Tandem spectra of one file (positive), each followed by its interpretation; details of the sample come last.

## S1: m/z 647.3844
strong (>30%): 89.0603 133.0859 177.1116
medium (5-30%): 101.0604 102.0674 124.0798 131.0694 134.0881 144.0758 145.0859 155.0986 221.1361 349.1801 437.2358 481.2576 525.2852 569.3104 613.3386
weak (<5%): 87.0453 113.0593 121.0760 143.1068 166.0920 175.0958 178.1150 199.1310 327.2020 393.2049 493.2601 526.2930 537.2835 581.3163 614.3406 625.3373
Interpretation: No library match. Formula: undetermined. Fragments with one fitting formula: 101.0604 C5H9O2+, 89.0603 C4H9O2+. Commonly read as 89.0603 (polyethylene glycol unit), though other structures fit. RT 5.6 min.

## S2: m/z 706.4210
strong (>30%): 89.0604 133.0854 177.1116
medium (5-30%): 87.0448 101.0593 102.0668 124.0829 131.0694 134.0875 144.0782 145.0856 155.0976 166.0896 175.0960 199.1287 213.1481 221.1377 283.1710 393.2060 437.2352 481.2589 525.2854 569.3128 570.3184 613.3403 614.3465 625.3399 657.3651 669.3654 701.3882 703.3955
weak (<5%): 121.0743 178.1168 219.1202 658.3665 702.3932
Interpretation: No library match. Formula: undetermined. Fragments with one fitting formula: 89.0604 C4H9O2+, 87.0448 C4H7O2+. Commonly read as 89.0604 (polyethylene glycol unit), though other structures fit. RT 5.5 min.

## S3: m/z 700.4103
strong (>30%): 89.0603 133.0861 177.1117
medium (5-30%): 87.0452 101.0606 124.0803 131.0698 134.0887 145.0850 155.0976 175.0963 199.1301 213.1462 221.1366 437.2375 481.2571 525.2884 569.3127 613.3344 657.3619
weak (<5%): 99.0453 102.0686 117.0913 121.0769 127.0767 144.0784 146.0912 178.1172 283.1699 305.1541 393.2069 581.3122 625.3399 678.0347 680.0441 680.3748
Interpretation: Best ion formula, uncertain: C32H62NO15+. Estimated probability 0.53. RT 5.6 min.
Peak formulas, by exact mass: 87.0452: C4H7O2+; 89.0603: C4H9O2+; 101.0606: C5H9O2+; 131.0698: C6H11O3+; 175.0963: C8H15O4+; 283.1699: C19H23O2+; 437.2375: C20H37O10+

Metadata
Source given for the study: food metagenome
Acquired on: maXis
Study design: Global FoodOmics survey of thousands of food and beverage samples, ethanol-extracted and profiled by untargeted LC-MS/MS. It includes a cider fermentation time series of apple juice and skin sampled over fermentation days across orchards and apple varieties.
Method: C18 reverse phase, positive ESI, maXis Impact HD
Extract: ethanol-water
Dataset: GFOP - Food - Plate1-26;28
Keywords: Food, Global FoodOmics, GFOP, Beverage
